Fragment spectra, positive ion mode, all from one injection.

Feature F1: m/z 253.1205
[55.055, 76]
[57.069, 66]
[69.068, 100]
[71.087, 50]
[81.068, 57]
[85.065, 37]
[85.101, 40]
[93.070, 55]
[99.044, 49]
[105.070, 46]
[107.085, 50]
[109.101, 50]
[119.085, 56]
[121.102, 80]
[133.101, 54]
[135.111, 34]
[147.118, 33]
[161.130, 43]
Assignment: Best ion formula, uncertain: C17H17O2+. This spectrum alone may not be enough to confirm it. tR 33.8 min.

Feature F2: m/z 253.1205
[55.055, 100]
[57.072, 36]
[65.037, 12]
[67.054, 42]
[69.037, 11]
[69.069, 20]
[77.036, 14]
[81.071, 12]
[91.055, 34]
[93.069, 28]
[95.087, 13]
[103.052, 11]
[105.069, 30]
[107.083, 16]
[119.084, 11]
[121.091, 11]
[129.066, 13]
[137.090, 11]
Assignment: Low-mass fragments fit 91.055 C7H7+, 69.069 C5H9+, 55.055 C4H7+. tR 33.8 min.

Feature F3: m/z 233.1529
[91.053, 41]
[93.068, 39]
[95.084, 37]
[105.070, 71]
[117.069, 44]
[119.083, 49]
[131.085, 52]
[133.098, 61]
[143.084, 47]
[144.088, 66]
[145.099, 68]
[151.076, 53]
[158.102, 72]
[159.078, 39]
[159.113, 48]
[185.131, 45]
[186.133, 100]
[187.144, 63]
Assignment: Likely formula C15H20O2 ([M+H]+, ion C15H21O2+). tR 33.9 min.

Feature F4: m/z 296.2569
[57.071, 29] "C4H9+"
[67.053, 77] "C5H7+"
[69.072, 52]
[79.056, 28]
[81.036, 26]
[81.070, 100] "C6H9+"
[93.071, 48] "C7H9+"
[95.049, 33] "C6H7O+"
[95.084, 89] "C7H11+"
[105.068, 26] "C8H9+"
[107.084, 43] "C8H11+"
[109.100, 51] "C8H13+"
[119.082, 36]
[121.099, 38]
[133.098, 25]
[135.116, 38] "C10H15+"
[147.117, 25] "C11H15+"
[151.112, 41] "C10H15O+"
Assignment: Likely formula C18H30O2 ([M+NH4]+, ion C18H34NO2+). This scan alone may not settle the call. tR 33.9 min.

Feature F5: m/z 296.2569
[53.038, 19] "C4H5+"
[55.055, 60] "C4H7+"
[57.071, 23] "C4H9+"
[67.055, 74] "C5H7+"
[69.069, 26] "C5H9+"
[79.054, 32] "C6H7+"
[81.034, 58] "C5H5O+"
[81.070, 100] "C6H9+"
[83.084, 18] "C6H11+"
[91.053, 33] "C7H7+"
[93.069, 44] "C7H9+"
[95.048, 25] "C6H7O+"
[95.086, 44] "C7H11+"
[105.069, 29] "C8H9+"
[107.086, 30] "C8H11+"
[109.100, 21] "C8H13+"
[121.100, 23]
[133.099, 14]
Assignment: Likely formula C18H30O2 ([M+NH4]+, ion C18H34NO2+). tR 33.9 min.

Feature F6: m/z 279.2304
[55.017, 3]
[55.055, 22] "C4H7+"
[65.039, 7] "C5H5+"
[67.055, 100] "C5H7+"
[67.100, 6]
[68.058, 5]
[69.069, 7] "C5H9+"
[77.037, 6] "C6H5+"
[79.056, 22]
[81.070, 58] "C6H9+"
[82.074, 3]
[91.052, 14]
[93.070, 18] "C7H9+"
[95.084, 29] "C7H11+"
[105.069, 10] "C8H9+"
[107.084, 6] "C8H11+"
[109.099, 6] "C8H13+"
[119.082, 5]
Assignment: Likely formula C18H30O2 ([M+H]+, ion C18H31O2+). Likely class: Fatty Acyls. tR 34.0 min.

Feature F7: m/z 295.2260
[53.039, 33] "C4H5+"
[55.018, 16] "C3H3O+"
[55.055, 61] "C4H7+"
[67.055, 83] "C5H7+"
[69.071, 64] "C5H9+"
[79.055, 45] "C6H7+"
[81.033, 100] "C5H5O+"
[81.069, 90] "C6H9+"
[83.050, 30] "C5H7O+"
[83.085, 16] "C6H11+"
[91.055, 25] "C7H7+"
[93.069, 46] "C7H9+"
[95.049, 50] "C6H7O+"
[95.083, 37]
[105.070, 23] "C8H9+"
[107.085, 25] "C8H11+"
[109.102, 12] "C8H13+"
[119.084, 18] "C9H11+"
Assignment: A weak lead: FA 18:3;O, C18H30O3, [M+H]+. tR 34.1 min.

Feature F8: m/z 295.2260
[53.040, 34] "C4H5+"
[55.019, 14] "C3H3O+"
[55.055, 57] "C4H7+"
[67.055, 80] "C5H7+"
[69.070, 62] "C5H9+"
[79.054, 51] "C6H7+"
[81.033, 100] "C5H5O+"
[81.069, 84] "C6H9+"
[83.049, 23] "C5H7O+"
[83.084, 14] "C6H11+"
[91.054, 28] "C7H7+"
[93.070, 39] "C7H9+"
[95.048, 46] "C6H7O+"
[95.083, 34]
[105.070, 25] "C8H9+"
[107.084, 21] "C8H11+"
[109.064, 13] "C7H9O+"
[109.099, 13]
Assignment: A weak lead: FA 18:3;O, C18H30O3, [M+H]+. tR 34.2 min.

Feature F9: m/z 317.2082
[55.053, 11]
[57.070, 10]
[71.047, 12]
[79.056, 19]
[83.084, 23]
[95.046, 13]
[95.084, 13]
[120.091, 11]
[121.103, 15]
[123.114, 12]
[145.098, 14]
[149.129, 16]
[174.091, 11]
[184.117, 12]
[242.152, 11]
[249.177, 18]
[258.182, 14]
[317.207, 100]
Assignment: Composition C20H29O3+; not identified further. This scan alone may not settle the call. Much of the strong signal is not assigned to this ion. tR 34.3 min.

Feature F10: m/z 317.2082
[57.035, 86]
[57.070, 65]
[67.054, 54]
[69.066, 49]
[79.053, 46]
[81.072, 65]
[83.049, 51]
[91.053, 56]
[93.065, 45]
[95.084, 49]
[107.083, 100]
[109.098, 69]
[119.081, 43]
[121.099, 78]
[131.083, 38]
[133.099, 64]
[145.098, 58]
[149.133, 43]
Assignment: Likely formula C20H28O3 ([M+H]+, ion C20H29O3+). Much of the strong signal is not assigned to this ion. tR 34.3 min.

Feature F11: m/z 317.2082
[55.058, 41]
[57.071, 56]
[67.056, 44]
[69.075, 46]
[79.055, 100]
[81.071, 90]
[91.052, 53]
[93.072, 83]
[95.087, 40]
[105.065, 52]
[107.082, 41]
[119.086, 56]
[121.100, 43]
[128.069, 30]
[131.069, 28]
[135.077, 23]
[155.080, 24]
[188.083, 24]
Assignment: Composition C18H30NaO3+; not identified further. Another ion of the same compound would help confirm this. tR 34.3 min.

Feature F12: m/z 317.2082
[67.053, 56] "C5H7+"
[69.071, 64] "C5H9+"
[81.069, 100] "C6H9+"
[83.083, 47]
[93.072, 68]
[95.087, 91]
[105.070, 61] "C8H9+"
[107.086, 51] "C8H11+"
[109.099, 68] "C8H13+"
[111.114, 60]
[119.084, 42] "C9H11+"
[121.101, 52]
[123.115, 84] "C9H15+"
[133.098, 57]
[135.116, 72] "C10H15+"
[165.126, 78] "C11H17O+"
[174.084, 46]
[242.151, 44]
Assignment: Best ion formula, uncertain: C20H29O3+. tR 34.4 min.

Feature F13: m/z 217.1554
[81.070, 73] "C6H9+"
[93.070, 67] "C7H9+"
[105.070, 98] "C8H9+"
[107.084, 67] "C8H11+"
[109.100, 59] "C8H13+"
[119.084, 61] "C9H11+"
[121.063, 92]
[121.096, 74]
[131.086, 78]
[133.101, 69]
[135.078, 79]
[147.112, 56]
[149.093, 71]
[159.116, 76] "C12H15+"
[161.096, 81] "C11H13O+"
[161.127, 57]
[163.112, 100] "C11H15O+"
[175.109, 73]
Assignment: Composition C15H21O+; not identified further. This scan alone may not settle the call. tR 34.5 min.

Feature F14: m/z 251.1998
[55.055, 33] "C4H7+"
[59.049, 28] "C3H7O+"
[69.070, 65] "C5H9+"
[79.055, 42] "C6H7+"
[81.071, 46]
[85.064, 100] "C5H9O+"
[93.069, 43] "C7H9+"
[95.085, 39] "C7H11+"
[105.068, 31] "C8H9+"
[107.085, 57] "C8H11+"
[109.099, 27] "C8H13+"
[111.079, 34] "C7H11O+"
[121.101, 40]
[135.082, 23]
[135.113, 48]
[145.100, 29]
[147.117, 23] "C11H15+"
[159.115, 37]
Assignment: Likely formula C16H26O2 ([M+H]+, ion C16H27O2+). tR 34.6 min.
Structure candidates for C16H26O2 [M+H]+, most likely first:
  Sclareolide, CC1(C)CCCC2(C)C1CCC1(C)OC(=O)CC12 0.12
  methyl farnesoate, COC(=O)C=C(C)CCC=C(C)CCC=C(C)C 0.03
  1-methoxy-4,4,8-trimethyltricyclo[6.3.1.02,5]dodecan-9-one, COC12CCC(=O)C(C)(CCC3C1CC3(C)C)C2 0.03
  none of these 0.82

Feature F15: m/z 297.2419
[55.018, 100] "C3H3O+"
[55.054, 78] "C4H7+"
[57.070, 53] "C4H9+"
[67.054, 94] "C5H7+"
[69.071, 94]
[71.085, 28] "C5H11+"
[79.055, 36] "C6H7+"
[81.070, 78] "C6H9+"
[83.050, 31] "C5H7O+"
[83.086, 39] "C6H11+"
[91.053, 32] "C7H7+"
[93.069, 61] "C7H9+"
[95.086, 58] "C7H11+"
[97.063, 30] "C6H9O+"
[105.071, 20] "C8H9+"
[107.087, 27] "C8H11+"
[119.085, 20] "C9H11+"
[121.100, 22]
Assignment: A weak lead: FA 18:2;O, C18H32O3, [M+H]+. tR 34.8 min.

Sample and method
Organism or sample type: Sarcandra hainanensis
MS platform: 6520B Q-TOF LC/MS
Preparation in this study: Plant extract analysed by UPLC-MS/MS on an Agilent 6520B Q-TOF in positive mode, with separate acquisitions for precursor ranges 200-400, 400-600 and 600-1000.
Material: plant extract
Dataset: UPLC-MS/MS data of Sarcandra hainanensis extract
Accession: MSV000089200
